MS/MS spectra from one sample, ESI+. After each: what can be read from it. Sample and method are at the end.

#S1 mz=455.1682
149.0230  100 C8H5O3+
203.0699  47 C12H11O3+
235.0959  30 C13H15O4+
401.1221  25 C21H21O8+
383.1113  25 C21H19O7+
185.0591  18 C12H9O2+
289.1423  14 C17H21O4+
217.0853  13 C13H13O3+
69.0696  10 C5H9+
253.1054  5 C13H17O5+
167.0332  3
437.2346  3
221.0807  3
369.0948  3
151.0745  2
437.3028  2
Call: C25H27O8+; most likely C25H26O8 as [M+H]+. No structure assigned. Confidence 0.75. Eluted at 16.6 min.
Candidates for C25H26O8 [M+H]+, with the chance of each: 0.16 O=C1OCCCCCOC(=O)c2ccc(cc2)C(=O)OCCCCOC(=O)c2ccc1cc2 (in silico) | 0.84 none of these

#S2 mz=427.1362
427.1374  100 C23H23O8+ precursor
359.0751  30 C18H15O8+
149.0229  23 C8H5O3+
193.0489  19 C10H9O4+
217.0853  13 C13H13O3+
341.0645  11 C18H13O7+
69.0695  3 C5H9+
261.1117  3 C15H17O4+
401.1229  2 C21H21O8+
199.0747  2 C13H11O2+
383.1111  2 C21H19O7+
235.0953  1
175.0387  1
Call: C23H23O8+; most likely C23H22O8 as [M+H]+. No structure assigned. Confidence 0.81. Eluted at 16.9 min.

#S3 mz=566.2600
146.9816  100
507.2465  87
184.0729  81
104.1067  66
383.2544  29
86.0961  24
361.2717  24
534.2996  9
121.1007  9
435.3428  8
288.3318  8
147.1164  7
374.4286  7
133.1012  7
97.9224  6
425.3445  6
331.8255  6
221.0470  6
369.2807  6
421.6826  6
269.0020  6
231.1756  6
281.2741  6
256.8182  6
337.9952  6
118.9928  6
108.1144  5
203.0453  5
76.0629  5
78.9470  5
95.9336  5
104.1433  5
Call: Low-mass fragments fit 147.1164 C11H15+, 133.1012 C10H13+, 121.1007 C9H13+, 104.1067 C5H14NO+, 86.0961 C5H12N+. Commonly read as 104.1067 (choline), though other structures fit. Eluted at 17.4 min.

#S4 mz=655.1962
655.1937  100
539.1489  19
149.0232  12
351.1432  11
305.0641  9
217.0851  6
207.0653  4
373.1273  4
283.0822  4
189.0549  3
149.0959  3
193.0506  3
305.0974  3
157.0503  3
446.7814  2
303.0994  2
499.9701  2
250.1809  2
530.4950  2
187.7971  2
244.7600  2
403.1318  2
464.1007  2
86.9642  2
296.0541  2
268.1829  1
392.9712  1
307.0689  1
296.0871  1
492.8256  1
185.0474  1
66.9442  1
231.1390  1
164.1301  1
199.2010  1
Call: Low-mass fragments fit 157.0503 C8H5N4+, 149.0959 C10H13O+. Formula candidates: C29H31N6O12+, score 0.10. Eluted at 18.2 min.

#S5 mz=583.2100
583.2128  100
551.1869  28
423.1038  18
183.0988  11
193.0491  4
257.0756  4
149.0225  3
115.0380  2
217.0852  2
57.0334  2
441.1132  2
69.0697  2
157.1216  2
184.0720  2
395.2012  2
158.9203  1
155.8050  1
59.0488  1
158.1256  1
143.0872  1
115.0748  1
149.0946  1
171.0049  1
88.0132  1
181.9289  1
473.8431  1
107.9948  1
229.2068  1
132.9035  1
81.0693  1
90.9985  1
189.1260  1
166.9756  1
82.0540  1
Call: Low-mass fragments fit 157.1216 C9H17O2+, 149.0225 C8H5O3+, 69.0697 C5H9+, 57.0334 C3H5O+. Eluted at 18.4 min.

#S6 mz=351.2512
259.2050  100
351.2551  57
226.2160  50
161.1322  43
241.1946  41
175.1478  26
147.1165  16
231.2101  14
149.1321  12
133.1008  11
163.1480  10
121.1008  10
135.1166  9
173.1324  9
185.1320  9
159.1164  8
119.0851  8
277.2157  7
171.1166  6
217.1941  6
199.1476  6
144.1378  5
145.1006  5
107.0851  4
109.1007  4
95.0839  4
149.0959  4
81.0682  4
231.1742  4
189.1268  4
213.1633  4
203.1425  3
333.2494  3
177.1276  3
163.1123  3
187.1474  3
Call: Low-mass fragments fit 173.1324 C13H17+, 163.1480 C12H19+, 161.1322 C12H17+, 159.1164 C12H15+, 149.1321 C11H17+, 147.1165 C11H15+, 135.1166 C10H15+, 133.1008 C10H13+, 121.1008 C9H13+, 119.0851 C9H11+. Eluted at 19.8 min.

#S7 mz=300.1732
300.1738  100 C22H22N+ precursor
222.1271  85 C16H16N+
182.0959  10 C13H12N+
194.0961  4 C14H12N+
272.1422  2
Call: C22H22N+; most likely C22H21N as [M+H]+. No structure assigned. Confidence 0.86. Eluted at 20.4 min.

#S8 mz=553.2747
311.2576  100 C19H35O3+
155.0103  80 C3H8O5P+
171.1369  46 C10H19O2+
325.2336  44
121.1003  34 C9H13+
151.1108  34 C10H15O+
135.1156  28 C10H15+
81.0694  24 C6H9+
471.2106  22
122.8845  16
476.0070  16
507.9879  16
149.0946  16
83.0848  16 C6H11+
423.9916  16
312.9190  15
98.9835  15 H4O4P+
503.4513  15
69.0441  15
68.9038  15
157.1000  15 C12H13+
237.2198  15 C16H29O+
219.1733  15 C15H23O+
111.0801  15 C7H11O+
449.2401  14
98.0136  14
95.0853  14 C7H11+
132.1553  14
94.9908  14
131.0690  14 C6H11O3+
205.1193  13
165.0496  13
Call: A weak lead: LPI 16:1, C25H47O12P, [M+H-H2O]+. Confidence 0.54. Eluted at 20.4 min.

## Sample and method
Source given for the study: environmental samples
Acquired on: LTQ Orbitrap Elite
Study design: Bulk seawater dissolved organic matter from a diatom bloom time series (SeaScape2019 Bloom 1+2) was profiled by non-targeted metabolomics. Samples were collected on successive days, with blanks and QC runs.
Material: bulk seawater dissolved organic matter
Extract: solid phase extraction, PPL 200 mg
Data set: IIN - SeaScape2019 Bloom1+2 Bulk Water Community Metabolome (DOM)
